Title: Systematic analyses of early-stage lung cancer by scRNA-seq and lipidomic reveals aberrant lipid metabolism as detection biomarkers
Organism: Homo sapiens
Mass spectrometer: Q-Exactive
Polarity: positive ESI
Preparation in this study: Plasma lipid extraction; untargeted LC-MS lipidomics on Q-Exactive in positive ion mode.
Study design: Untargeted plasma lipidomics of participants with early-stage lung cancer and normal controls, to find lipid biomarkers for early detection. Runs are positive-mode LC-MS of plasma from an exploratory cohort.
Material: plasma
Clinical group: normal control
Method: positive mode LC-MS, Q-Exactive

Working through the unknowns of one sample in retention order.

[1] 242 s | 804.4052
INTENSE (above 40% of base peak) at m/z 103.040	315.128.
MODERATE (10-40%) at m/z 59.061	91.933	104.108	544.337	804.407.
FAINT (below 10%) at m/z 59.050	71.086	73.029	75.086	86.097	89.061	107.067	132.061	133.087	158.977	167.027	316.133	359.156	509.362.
Fragments with one fitting formula: 104.108 C5H14NO+, 103.040 C4H7O3+, 73.029 C3H5O2+, 59.061 C2H7N2+.

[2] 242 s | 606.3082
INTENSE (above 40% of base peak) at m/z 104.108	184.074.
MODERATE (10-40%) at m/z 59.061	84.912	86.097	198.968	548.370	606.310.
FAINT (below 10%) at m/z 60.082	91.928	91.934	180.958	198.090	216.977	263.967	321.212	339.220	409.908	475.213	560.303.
Fragments with one fitting formula: 104.108 C5H14NO+, 86.097 C5H12N+, 59.061 C2H7N2+.

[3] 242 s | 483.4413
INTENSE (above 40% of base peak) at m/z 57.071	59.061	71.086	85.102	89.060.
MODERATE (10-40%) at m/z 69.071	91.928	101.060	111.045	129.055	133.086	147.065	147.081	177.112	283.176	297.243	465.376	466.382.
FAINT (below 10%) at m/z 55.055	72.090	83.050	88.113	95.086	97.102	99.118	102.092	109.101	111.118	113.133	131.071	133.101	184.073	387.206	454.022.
Ion C30H59O4+, likely [M+H]+ of C30H58O4; structure open. Class: Fatty Acyls.
Peak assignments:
55.055 C4H7+
57.071 C4H9+
69.071 C5H9+
71.086 C5H11+
83.050 C5H7O+
85.102 C6H13+
95.086 C7H11+
97.102 C7H13+
99.118 C7H15+
101.060 C5H9O2+
109.101 C8H13+
111.045 C6H7O2+
111.118 C8H15+
113.133 C8H17+
129.055 C6H9O3+
131.071 C6H11O3+
133.101 C10H13+
147.065 C6H11O4+
147.081 C10H11O+
297.243 C18H33O3+ (C12H26O lost)
Possible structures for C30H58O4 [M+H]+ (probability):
bis(10-methylundecyl) hexanedioate, CC(C)CCCCCCCCCOC(=O)CCCCC(=O)OCCCCCCCCCC(C)C, p=7%
didodecyl hexanedioate, CCCCCCCCCCCCOC(=O)CCCCC(=O)OCCCCCCCCCCCC, p=4%
other, p=89%

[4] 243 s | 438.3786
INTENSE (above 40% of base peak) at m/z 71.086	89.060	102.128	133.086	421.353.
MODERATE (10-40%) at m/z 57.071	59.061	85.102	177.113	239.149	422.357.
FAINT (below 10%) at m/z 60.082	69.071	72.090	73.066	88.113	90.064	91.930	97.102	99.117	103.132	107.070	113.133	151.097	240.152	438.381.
Tentative composition C23H52NO6+. Class: Organooxygen compounds.
Peak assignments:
57.071 C4H9+
71.086 C5H11+
85.102 C6H13+
239.149 C10H23O6+ (C13H29N lost)
421.353 C23H49O6+ (NH3 lost)
438.381 precursor

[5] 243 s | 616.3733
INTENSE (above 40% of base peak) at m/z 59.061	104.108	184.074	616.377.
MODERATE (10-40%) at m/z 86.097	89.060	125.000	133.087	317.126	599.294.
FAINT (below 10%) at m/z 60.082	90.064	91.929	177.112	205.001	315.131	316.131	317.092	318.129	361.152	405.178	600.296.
Fragments with one fitting formula: 104.108 C5H14NO+, 89.060 C4H9O2+, 86.097 C5H12N+, 60.082 C3H10N+, 59.061 C2H7N2+.

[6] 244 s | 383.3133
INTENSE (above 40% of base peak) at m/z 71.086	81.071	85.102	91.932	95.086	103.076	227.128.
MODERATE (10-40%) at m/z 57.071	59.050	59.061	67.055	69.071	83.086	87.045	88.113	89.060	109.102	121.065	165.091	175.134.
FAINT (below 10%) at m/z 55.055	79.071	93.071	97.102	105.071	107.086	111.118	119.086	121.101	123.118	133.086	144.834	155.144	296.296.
Tentative composition C23H43O4+. Another ion of the same compound would help confirm this.
Peak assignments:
55.055 C4H7+
57.071 C4H9+
59.050 C3H7O+
67.055 C5H7+
69.071 C5H9+
71.086 C5H11+
81.071 C6H9+
83.086 C6H11+
85.102 C6H13+
87.045 C4H7O2+
93.071 C7H9+
95.086 C7H11+
97.102 C7H13+
103.076 C5H11O2+
105.071 C8H9+
107.086 C8H11+
109.102 C8H13+
111.118 C8H15+
119.086 C9H11+
121.065 C8H9O+
121.101 C9H13+
123.118 C9H15+
155.144 C10H19O+
165.091 C10H13O2+
175.134 C9H19O3+
227.128 C12H19O4+ (C11H24 lost)

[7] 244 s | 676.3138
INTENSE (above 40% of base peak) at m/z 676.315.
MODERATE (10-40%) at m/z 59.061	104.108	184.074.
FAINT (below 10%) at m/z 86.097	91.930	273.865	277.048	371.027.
Tentative composition C33H53NNaO8P2+. Another ion of the same compound would help confirm this.
Peak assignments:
86.097 C5H12N+
104.108 C5H14NO+
676.315 precursor

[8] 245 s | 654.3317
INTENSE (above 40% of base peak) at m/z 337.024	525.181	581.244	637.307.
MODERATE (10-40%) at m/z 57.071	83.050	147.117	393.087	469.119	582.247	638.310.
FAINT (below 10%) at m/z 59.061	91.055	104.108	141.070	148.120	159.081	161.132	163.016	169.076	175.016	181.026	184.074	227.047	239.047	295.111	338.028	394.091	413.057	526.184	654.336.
Tentative composition C33H54NO8P2+.
Peak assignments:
57.071 C4H9+
83.050 C5H7O+
141.070 C11H9+
147.117 C11H15+
393.087 C15H23O8P2+
469.119 C21H27O8P2+ (C12H27N lost)
525.181 C25H35O8P2+ (C8H19N lost)
581.244 C29H43O8P2+ (C4H11N lost)
637.307 C33H51O8P2+ (NH3 lost)
654.336 precursor
Possible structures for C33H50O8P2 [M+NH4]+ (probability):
CC(C)(C)c1ccc(OP2(=O)OCC3(CO2)COP(=O)(Oc2ccc(C(C)(C)C)cc2C(C)(C)C)OC3)c(C(C)(C)C)c1, p=51%
other, p=49%

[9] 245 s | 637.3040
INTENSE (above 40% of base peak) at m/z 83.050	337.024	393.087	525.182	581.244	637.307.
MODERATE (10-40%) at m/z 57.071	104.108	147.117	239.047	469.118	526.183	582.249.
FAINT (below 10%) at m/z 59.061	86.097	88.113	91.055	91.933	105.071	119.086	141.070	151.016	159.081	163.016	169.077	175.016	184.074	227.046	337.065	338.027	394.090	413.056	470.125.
Tentative composition C33H51O8P2+.
Peak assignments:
57.071 C4H9+
83.050 C5H7O+
91.055 C7H7+
141.070 C11H9+
147.117 C11H15+
151.016 C4H8O4P+
159.081 C11H11O+
163.016 C5H8O4P+
175.016 C6H8O4P+
393.087 C15H23O8P2+
469.118 C21H27O8P2+ (C12H24 lost)
525.182 C25H35O8P2+ (C8H16 lost)
581.244 C29H43O8P2+ (C4H8 lost)
637.307 precursor

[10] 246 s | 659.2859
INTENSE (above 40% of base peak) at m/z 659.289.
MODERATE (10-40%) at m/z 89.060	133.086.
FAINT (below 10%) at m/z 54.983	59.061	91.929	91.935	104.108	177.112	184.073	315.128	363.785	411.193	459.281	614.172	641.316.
[M+Na]+ of C33H50O8P2; best candidate, uncertain: CC(C)(C)c1ccc(OP2(=O)OCC3(CO2)COP(=O)(Oc2ccc(C(C)(C)C)cc2C(C)(C)C)OC3)c(C(C)(C)C)c1. Another ion of the same compound would help confirm this.

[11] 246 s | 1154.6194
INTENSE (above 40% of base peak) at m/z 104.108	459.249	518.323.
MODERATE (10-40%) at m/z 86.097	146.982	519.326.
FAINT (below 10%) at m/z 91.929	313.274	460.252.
Fragments with one fitting formula: 104.108 C5H14NO+, 86.097 C5H12N+.

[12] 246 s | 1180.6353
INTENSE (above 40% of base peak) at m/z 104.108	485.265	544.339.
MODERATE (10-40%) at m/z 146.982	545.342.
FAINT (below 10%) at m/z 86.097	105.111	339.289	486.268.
Fragments with one fitting formula: 104.108 C5H14NO+, 86.097 C5H12N+.

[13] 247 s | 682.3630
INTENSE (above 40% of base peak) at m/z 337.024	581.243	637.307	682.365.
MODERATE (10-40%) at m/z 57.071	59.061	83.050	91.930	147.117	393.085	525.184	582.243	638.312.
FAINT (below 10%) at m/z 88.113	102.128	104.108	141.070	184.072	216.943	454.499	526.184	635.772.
Mass differences fit C2H7N to 637.307. Fragments with one fitting formula: 104.108 C5H14NO+, 102.128 C6H16N+, 59.061 C2H7N2+, 57.071 C4H9+.

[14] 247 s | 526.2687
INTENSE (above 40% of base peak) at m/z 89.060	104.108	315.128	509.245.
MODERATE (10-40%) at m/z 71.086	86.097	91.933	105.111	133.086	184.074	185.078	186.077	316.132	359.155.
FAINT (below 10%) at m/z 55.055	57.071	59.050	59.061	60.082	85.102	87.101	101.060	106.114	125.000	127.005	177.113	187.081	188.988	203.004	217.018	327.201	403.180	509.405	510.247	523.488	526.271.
Mass differences fit NH3 to 509.245. Fragments with one fitting formula: 104.108 C5H14NO+, 89.060 C4H9O2+, 86.097 C5H12N+, 85.102 C6H13+, 71.086 C5H11+, 59.061 C2H7N2+, 57.071 C4H9+.

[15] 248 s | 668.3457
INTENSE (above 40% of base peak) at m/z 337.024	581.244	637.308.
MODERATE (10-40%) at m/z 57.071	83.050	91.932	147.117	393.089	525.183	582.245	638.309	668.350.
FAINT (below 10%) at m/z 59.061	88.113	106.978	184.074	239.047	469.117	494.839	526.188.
Mass differences fit CH5N to 637.308. Fragments with one fitting formula: 57.071 C4H9+.
